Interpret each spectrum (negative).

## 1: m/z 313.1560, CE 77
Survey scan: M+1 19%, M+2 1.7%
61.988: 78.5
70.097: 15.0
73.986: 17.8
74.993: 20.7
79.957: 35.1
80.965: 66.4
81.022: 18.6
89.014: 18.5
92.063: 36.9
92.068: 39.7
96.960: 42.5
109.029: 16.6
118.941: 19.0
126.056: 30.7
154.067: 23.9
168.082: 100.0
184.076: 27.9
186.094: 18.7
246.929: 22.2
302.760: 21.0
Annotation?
Ion formula probably C18H21N2O3-. tR 1198 s.

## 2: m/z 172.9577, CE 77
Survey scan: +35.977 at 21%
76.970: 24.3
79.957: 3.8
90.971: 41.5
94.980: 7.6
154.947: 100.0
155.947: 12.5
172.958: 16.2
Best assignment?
Reads as inorganic or metal-containing ion. tR 1200 s.

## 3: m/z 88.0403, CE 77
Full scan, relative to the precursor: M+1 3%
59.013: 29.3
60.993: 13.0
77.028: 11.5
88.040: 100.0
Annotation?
Ion C3H6NO2-, likely [M-H]- of C3H7NO2; structure open. tR 1211 s.
Assigned peaks: 88.040: C3H6NO2- precursor | 59.013: C2H3O2-
Possible structures for C3H7NO2 [M-H]- (probability): beta-Alanine, NCCC(=O)O 0.14 | something else 0.86

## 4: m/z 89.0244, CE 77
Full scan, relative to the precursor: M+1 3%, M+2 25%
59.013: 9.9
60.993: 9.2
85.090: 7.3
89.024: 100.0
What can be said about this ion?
Ion C3H5O3-, likely [M-H]- of C3H6O3; structure open. tR 1185 s.
Assigned peaks: 89.024: C3H5O3- precursor | 60.993: CHO3- | 59.013: C2H3O2-
Possible structures for C3H6O3 [M-H]- (probability): oxetane-2,2-diol, OC1(O)CCO1 0.22 | 2-(hydroxymethyl)oxiran-2-ol, OCC1(O)CO1 0.11 | Methoxyacetic acid, COCC(=O)O 0.10 | something else 0.57

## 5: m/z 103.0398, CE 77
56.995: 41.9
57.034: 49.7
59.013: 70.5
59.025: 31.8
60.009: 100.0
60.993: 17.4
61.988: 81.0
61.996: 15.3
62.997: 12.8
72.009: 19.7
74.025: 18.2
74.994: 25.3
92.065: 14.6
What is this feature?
The ion is C4H7O3-. Some main peaks are unassigned, so the spectrum may be mixed. The spectrum may be mixed. tR 1216 s.

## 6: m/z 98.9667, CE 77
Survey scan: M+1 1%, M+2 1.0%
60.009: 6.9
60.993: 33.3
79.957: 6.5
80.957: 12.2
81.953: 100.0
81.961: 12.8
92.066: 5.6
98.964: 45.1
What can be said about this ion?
Reads as inorganic or metal-containing ion. tR 1219 s.

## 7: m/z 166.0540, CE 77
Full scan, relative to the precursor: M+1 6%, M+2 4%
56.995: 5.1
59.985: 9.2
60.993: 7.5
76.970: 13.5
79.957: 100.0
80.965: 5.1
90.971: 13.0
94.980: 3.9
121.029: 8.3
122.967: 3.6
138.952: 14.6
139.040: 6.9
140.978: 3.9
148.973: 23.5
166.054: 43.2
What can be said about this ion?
Ion C5H12NO3S-, likely [M-H]- of C5H13NO3S; structure open. Likely class: Organic sulfonic acids and derivatives. tR 1188 s.
Assigned peaks: 166.054: C5H12NO3S- precursor | 80.965: HO3S- | 76.970: CHO2S- | 60.993: CHO3-
Possible structures for C5H13NO3S [M-H]- (probability): 2-(propylamino)ethanesulfonic acid, CCCNCCS(=O)(=O)O 0.08 | 2-(propan-2-ylamino)ethanesulfonic acid, CC(C)NCCS(=O)(=O)O 0.04 | something else 0.88

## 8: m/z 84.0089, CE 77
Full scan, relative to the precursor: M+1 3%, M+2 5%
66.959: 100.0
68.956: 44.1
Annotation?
Ion formula probably C3H2NO2-. tR 1191 s.

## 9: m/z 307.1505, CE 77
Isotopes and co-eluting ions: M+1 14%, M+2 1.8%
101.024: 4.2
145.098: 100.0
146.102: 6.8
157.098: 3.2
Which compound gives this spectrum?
[M-H]- of C12H24N2O7, probably fructosyl-lysine, NC(CCCCNCC(=O)C(O)C(O)C(O)CO)C(=O)O. Likely class: Carboxylic acids and derivatives. tR 1217 s.
Assigned peaks: 145.098: C6H13N2O2- (piece *NCCCCC(N)C(=O)O) | 101.024: C4H5O3-
Possible structures for C12H24N2O7 [M-H]- (probability): fructosyl-lysine, NC(CCCCNCC(=O)C(O)C(O)C(O)CO)C(=O)O 0.83 | something else 0.17

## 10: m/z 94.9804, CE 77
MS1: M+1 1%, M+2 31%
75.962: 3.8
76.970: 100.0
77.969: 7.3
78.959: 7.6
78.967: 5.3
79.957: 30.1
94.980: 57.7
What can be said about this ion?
Reads as inorganic or metal-containing ion. tR 1222 s.

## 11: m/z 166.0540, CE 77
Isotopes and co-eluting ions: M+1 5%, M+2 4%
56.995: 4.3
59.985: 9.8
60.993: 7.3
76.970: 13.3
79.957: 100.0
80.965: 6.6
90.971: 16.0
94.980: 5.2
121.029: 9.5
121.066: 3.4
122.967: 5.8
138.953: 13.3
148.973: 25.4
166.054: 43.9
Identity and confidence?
Ion C5H12NO3S-, likely [M-H]- of C5H13NO3S; structure open. Likely class: Organic sulfonic acids and derivatives. tR 1216 s.
Assigned peaks: 166.054: C5H12NO3S- precursor | 94.980: CH3O3S- | 80.965: HO3S- | 76.970: CHO2S- | 60.993: CHO3-
Possible structures for C5H13NO3S [M-H]- (probability): 2-(propylamino)ethanesulfonic acid, CCCNCCS(=O)(=O)O 0.08 | 2-(propan-2-ylamino)ethanesulfonic acid, CC(C)NCCS(=O)(=O)O 0.04 | something else 0.88

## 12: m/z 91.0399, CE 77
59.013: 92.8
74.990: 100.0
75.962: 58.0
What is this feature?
Ion C3H7O3-, likely [M-H]- of C3H8O3; structure open. The spectrum may be mixed. tR 1219 s.

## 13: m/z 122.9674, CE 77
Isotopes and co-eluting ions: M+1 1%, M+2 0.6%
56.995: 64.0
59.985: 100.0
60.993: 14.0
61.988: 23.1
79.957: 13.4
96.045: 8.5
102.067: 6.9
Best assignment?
No formula scored well. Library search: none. tR 1216 s.

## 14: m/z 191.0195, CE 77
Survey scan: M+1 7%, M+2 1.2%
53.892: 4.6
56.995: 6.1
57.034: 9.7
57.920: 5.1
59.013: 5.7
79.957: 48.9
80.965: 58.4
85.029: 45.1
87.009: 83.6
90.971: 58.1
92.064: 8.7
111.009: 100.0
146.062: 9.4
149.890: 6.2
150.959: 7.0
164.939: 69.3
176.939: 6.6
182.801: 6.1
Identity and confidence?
[M-H]- of C6H8O7: Citric acid, O=C(O)CC(O)(CC(=O)O)C(=O)O. tR 1194 s.

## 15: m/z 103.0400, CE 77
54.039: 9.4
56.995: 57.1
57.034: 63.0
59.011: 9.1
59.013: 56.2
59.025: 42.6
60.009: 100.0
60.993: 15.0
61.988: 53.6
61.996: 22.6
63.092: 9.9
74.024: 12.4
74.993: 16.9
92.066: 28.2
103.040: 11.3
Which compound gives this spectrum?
The ion is C4H7O3-. Some main peaks are unassigned, so the spectrum may be mixed. The spectrum may be mixed. tR 1186 s.

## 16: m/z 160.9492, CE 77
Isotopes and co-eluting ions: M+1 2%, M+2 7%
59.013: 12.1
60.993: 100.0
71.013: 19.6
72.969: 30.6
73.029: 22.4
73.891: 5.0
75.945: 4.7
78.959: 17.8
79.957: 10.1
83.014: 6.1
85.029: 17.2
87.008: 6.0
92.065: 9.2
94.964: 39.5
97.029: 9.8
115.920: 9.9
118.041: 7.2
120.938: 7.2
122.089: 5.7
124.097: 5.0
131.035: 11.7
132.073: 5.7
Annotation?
No formula scored well. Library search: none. tR 1191 s.

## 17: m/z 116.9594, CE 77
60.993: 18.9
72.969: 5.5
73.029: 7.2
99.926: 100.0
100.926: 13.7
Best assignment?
Reads as inorganic or metal-containing ion. The spectrum may be mixed. tR 1216 s.

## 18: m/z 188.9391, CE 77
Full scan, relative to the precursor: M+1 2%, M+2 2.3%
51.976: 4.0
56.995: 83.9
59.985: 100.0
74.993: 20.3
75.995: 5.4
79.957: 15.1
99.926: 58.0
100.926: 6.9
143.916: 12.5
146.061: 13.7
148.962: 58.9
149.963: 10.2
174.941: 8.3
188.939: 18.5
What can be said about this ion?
Reads as inorganic or metal-containing ion. tR 1222 s.

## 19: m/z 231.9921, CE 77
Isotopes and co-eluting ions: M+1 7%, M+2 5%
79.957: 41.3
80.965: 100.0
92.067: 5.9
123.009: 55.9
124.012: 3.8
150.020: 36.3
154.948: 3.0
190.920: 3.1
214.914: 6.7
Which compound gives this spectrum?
Ion formula probably C7H6NO6S-. tR 1217 s.
Assigned peaks: 150.020: C7H4NO3- | 80.965: HO3S-

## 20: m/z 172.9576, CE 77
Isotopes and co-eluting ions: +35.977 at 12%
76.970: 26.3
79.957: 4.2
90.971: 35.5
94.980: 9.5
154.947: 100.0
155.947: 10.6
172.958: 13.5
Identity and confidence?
Reads as inorganic or metal-containing ion. tR 1222 s.

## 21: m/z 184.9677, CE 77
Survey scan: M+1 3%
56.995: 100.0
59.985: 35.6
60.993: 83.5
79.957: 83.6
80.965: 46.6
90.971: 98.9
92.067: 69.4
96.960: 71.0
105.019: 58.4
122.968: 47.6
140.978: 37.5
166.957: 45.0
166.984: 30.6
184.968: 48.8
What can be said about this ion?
Reads as inorganic or metal-containing ion. tR 1219 s.

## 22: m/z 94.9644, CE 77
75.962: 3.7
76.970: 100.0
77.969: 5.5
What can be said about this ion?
Reads as inorganic or metal-containing ion. The spectrum may be mixed. tR 1211 s.

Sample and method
Source given for the study: Mus musculus
MS platform: Thermo Q Exactive Orbitrap
Sample metadata: material: Feces; chromatography: HILIC; Merck SeQuant ZIC-pHILIC (150 x 2.1mm,5um)
Project: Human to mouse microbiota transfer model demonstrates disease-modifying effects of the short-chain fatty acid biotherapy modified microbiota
